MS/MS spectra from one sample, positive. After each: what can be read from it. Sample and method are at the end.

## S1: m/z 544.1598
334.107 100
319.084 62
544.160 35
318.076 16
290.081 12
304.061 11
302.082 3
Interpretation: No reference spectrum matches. Ranked ion formulas (unconfirmed): C30H26NO9+ 0.65. Energy setting: 27.5.

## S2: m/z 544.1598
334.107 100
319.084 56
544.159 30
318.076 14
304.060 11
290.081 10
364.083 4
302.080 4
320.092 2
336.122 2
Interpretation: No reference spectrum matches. Ranked ion formulas (unconfirmed): C30H26NO9+ 0.69. The first would be C30H25NO9 as [M+H]+. Energy setting: 27.5.

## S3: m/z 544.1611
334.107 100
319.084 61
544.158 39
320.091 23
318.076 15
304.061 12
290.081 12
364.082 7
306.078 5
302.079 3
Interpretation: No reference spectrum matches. Ranked ion formulas (unconfirmed): C30H26NO9+ 0.42. Energy setting: 27.5.

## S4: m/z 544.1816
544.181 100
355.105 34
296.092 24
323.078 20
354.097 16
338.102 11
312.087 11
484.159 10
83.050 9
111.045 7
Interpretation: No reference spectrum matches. Ranked ion formulas (unconfirmed): C27H30NO11+ 0.83. By mass alone: 111.045 C6H7O2+, 83.050 C5H7O+. Energy setting: 27.5.

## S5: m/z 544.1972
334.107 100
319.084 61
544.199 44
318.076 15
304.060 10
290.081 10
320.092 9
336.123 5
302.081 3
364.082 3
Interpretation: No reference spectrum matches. Ranked ion formulas (unconfirmed): C31H30NO8+ 0.58. The first would be C31H29NO8 as [M+H]+. Energy setting: 27.5.

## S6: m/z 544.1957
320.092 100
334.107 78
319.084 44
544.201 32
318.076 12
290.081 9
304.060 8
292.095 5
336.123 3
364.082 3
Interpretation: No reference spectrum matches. Ranked ion formulas (unconfirmed): C31H30NO8+ 0.47; C23H34N3O10S+ 0.10. Energy setting: 27.5.

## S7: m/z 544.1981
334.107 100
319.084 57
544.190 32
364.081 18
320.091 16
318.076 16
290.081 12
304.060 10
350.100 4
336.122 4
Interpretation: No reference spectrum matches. Ranked ion formulas (unconfirmed): C31H30NO8+ 0.17. Energy setting: 27.5.

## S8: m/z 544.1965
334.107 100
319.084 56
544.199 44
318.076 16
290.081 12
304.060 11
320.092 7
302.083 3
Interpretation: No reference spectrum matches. Ranked ion formulas (unconfirmed): C31H30NO8+ 0.69. The first would be C31H29NO8 as [M+H]+. Energy setting: 27.5.

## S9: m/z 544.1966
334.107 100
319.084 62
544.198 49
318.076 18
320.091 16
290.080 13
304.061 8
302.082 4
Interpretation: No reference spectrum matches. Ranked ion formulas (unconfirmed): C31H30NO8+ 0.70. The first would be C31H29NO8 as [M+H]+. Energy setting: 27.5.

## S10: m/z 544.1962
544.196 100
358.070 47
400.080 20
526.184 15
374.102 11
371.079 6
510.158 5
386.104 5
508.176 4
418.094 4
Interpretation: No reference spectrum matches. Ranked ion formulas (unconfirmed): C23H34N3O10S+ 0.20. Energy setting: 27.5.

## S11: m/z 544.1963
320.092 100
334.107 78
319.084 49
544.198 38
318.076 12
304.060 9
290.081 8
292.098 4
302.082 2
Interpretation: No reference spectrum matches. Ranked ion formulas (unconfirmed): C31H30NO8+ 0.73. The first would be C31H29NO8 as [M+H]+. Energy setting: 27.5.

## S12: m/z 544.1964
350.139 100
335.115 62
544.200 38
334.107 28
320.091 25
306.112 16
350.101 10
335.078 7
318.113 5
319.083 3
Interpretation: Ion formula probably C31H30NO8+. Energy setting: 27.5.

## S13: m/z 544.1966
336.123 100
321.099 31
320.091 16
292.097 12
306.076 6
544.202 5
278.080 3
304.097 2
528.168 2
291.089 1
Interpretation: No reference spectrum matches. Ranked ion formulas (unconfirmed): C31H30NO8+ 0.72. The first would be C31H29NO8 as [M+H]+. Energy setting: 27.5.

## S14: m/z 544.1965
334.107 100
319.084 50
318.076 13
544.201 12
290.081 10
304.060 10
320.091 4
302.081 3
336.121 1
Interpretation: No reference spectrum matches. Ranked ion formulas (unconfirmed): C31H30NO8+ 0.74. The first would be C31H29NO8 as [M+H]+. Energy setting: 27.5.

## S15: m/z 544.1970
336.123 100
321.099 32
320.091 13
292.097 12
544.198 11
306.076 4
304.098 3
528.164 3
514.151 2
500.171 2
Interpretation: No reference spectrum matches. Ranked ion formulas (unconfirmed): C31H30NO8+ 0.70. The first would be C31H29NO8 as [M+H]+. Energy setting: 27.5.

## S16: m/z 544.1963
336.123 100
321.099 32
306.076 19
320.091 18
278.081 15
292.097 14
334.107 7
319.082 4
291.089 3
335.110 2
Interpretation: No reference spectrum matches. Ranked ion formulas (unconfirmed): C31H30NO8+ 0.71; C23H34N3O10S+ 0.08. The first would be C31H29NO8 as [M+H]+. Energy setting: 27.5.

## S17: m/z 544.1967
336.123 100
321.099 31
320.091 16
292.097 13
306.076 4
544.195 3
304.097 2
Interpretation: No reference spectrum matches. Ranked ion formulas (unconfirmed): C31H30NO8+ 0.73. The first would be C31H29NO8 as [M+H]+. Energy setting: 27.5.

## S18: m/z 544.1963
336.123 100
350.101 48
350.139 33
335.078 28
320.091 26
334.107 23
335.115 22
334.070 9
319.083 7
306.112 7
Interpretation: Ion formula probably C31H30NO8+. Energy setting: 27.5.

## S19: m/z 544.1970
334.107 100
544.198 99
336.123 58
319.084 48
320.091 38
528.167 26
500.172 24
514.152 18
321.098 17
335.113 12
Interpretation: Ion formula probably C31H30NO8+. Energy setting: 27.5.
Candidates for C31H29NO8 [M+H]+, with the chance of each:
- Lamellarin G, COc1ccc(-c2c3n(c4c(=O)oc5cc(OC)c(OC)cc5c24)CCc2cc(OC)c(OC)cc2-3)cc1OC, p=0.16
- COc1ccc(-c2c3n(c4c2c(=O)oc2cc(OC)c(OC)cc24)CCc2cc(OC)c(OC)cc2-3)cc1OC, p=0.05
- COC(=O)C1Cc2c(ccc(OC)c2OC)C(c2nccc3cc4c(cc23)OCO4)C1c1ccc(O)c(OC)c1 (in silico), p=0.03
- not listed, p=0.76

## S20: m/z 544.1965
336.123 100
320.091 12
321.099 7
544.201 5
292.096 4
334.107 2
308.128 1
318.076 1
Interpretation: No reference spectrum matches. Ranked ion formulas (unconfirmed): C31H30NO8+ 0.73. The first would be C31H29NO8 as [M+H]+. Energy setting: 27.5.

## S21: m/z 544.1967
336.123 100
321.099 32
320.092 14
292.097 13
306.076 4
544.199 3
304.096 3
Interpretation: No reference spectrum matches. Ranked ion formulas (unconfirmed): C31H30NO8+ 0.68. The first would be C31H29NO8 as [M+H]+. Energy setting: 27.5.

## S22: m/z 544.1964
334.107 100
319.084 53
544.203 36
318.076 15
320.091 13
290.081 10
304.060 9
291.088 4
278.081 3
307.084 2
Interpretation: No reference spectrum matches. Ranked ion formulas (unconfirmed): C31H30NO8+ 0.74. The first would be C31H29NO8 as [M+H]+. Energy setting: 27.5.

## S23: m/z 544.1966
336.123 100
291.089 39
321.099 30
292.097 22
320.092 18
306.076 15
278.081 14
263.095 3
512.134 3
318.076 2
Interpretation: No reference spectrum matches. Ranked ion formulas (unconfirmed): C31H30NO8+ 0.66. The first would be C31H29NO8 as [M+H]+. Energy setting: 27.5.

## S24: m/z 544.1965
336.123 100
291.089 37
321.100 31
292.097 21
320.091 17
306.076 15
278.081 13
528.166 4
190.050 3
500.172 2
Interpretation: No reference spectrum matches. Ranked ion formulas (unconfirmed): C31H30NO8+ 0.69. The first would be C31H29NO8 as [M+H]+. Energy setting: 27.5.

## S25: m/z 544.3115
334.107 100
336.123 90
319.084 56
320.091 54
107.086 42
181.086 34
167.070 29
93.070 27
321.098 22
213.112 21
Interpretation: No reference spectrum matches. Formula: undetermined. By mass alone: 107.086 C8H11+, 93.070 C7H9+. Energy setting: 27.5.

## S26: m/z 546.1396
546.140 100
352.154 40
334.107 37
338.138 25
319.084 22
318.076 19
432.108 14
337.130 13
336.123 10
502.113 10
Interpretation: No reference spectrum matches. Ranked ion formulas (unconfirmed): C29H24NO10+ 0.70. Energy setting: 27.5.

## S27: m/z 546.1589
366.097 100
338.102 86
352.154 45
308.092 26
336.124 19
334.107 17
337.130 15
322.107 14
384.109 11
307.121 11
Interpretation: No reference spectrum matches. Ranked ion formulas (unconfirmed): C26H28NO12+ 0.18. Neutral losses: C6H12O6 to 366.097. Energy setting: 27.5.

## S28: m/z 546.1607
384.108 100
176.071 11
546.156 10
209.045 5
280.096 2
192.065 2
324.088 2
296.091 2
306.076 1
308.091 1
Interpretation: Ion formula probably C26H28NO12+. Energy setting: 27.5.

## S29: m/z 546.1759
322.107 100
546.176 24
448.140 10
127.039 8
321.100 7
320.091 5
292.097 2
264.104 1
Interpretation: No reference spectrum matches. Ranked ion formulas (unconfirmed): C30H28NO9+ 0.71. By mass alone: 127.039 C6H7O3+. Energy setting: 27.5.

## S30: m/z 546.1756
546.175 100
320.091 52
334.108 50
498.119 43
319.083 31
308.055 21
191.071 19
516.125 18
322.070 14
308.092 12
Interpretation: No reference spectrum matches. Ranked ion formulas (unconfirmed): C30H28NO9+ 0.88. The first would be C30H27NO9 as [M+H]+. Energy setting: 27.5.

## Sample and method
Study organism: Coptis chinensis
Acquired on: Q Exactive
Project: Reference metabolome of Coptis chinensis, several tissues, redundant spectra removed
